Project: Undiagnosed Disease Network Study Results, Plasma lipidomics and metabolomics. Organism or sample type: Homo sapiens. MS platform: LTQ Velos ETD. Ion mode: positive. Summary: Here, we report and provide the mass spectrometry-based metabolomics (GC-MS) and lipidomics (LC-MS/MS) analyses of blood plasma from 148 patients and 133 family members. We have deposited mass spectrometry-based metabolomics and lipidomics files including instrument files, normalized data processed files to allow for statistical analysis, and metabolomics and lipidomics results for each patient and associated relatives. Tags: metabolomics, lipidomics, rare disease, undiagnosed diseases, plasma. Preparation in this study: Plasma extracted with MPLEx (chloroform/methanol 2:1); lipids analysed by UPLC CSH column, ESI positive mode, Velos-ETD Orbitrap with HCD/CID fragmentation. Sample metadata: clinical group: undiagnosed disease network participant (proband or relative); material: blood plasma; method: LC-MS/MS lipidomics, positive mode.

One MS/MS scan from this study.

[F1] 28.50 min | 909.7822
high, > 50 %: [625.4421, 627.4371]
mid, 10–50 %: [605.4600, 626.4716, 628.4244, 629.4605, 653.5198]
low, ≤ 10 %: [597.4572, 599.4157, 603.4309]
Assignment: The ion is C57H106NaO6+. This scan alone may not settle the call.
